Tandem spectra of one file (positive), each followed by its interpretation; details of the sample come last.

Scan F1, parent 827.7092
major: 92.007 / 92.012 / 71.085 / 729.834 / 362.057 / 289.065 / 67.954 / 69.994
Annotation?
The ion is C51H96NaO6+. This ion alone may not settle the call. Elutes at 65 s. CE 30.

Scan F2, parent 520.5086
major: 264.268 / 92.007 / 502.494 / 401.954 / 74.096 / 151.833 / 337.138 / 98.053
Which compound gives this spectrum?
Ion formula probably C34H66NO2+. Some main peaks are unassigned, so the spectrum may be mixed. Elutes at 64 s. CE 30.

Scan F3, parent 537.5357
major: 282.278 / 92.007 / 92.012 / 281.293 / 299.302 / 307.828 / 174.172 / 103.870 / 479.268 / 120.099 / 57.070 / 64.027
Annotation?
Ion formula probably C34H69N2O2+. Elutes at 67 s. CE 30.

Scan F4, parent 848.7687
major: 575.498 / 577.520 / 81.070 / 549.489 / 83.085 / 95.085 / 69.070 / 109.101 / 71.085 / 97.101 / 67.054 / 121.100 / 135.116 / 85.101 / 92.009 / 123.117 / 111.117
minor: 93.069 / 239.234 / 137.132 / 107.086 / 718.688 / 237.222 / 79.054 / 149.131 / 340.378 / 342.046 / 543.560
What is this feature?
The ion is C53H102NO6+. Likely class: Glycerolipids. Estimated probability 1.00. Elutes at 62 s. CE 30.
Fragment ions: 67.054 C5H7+ | 69.070 C5H9+ | 71.085 C5H11+ | 79.054 C6H7+ | 81.070 C6H9+ | 83.085 C6H11+ | 85.101 C6H13+ | 93.069 C7H9+ | 95.085 C7H11+ | 97.101 C7H13+ | 107.086 C8H11+ | 109.101 C8H13+ | 111.117 C8H15+ | 121.100 C9H13+ | 123.117 C9H15+ | 135.116 C10H15+ | 137.132 C10H17+ | 149.131 C11H17+ | 237.222 C16H29O+

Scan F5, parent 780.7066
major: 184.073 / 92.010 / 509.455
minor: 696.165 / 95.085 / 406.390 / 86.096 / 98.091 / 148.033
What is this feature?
By mass alone: 95.085 C7H11+, 86.096 C5H12N+. The spectrum may be mixed. Elutes at 68 s. CE 30.

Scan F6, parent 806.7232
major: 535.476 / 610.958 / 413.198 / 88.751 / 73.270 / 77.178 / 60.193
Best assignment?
Ion formula probably C50H96NO6+. Some main peaks are unassigned, so the spectrum may be mixed. Elutes at 66 s. CE 30.

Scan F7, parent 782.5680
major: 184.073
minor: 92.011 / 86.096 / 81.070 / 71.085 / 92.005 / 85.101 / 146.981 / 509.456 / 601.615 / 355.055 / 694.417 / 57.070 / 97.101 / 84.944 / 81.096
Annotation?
Likely the lipid PC 36:4 (C44H80NO8P, [M+H]+). A better scan would help confirm this. Estimated probability 0.76. Elutes at 64 s. CE 30.
Fragment ions: 57.070 C4H9+ | 71.085 C5H11+ | 81.070 C6H9+ | 85.101 C6H13+ | 86.096 C5H12N+ | 184.073 C5H15NO4P+ | 509.456 C32H61O4+

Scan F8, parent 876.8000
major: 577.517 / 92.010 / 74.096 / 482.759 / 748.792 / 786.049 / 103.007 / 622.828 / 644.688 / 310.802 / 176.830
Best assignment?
Ion formula probably C55H106NO6+. Likely class: Glycerolipids. Estimated probability 0.88. Elutes at 64 s. CE 30.
Fragment ions: 577.517 C37H69O4+

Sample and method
Organism: Mus musculus
Mass spectrometer: Thermo Q Exactive Orbitrap
This injection: dose: 100 uM; strain: 3T3-L1; time: 96 h; genotype: wild type; material: differentiated adipocytes (cultured cells); treatment: odd-chain fatty acid mix (FA 15:0, FA 17:0)
Project: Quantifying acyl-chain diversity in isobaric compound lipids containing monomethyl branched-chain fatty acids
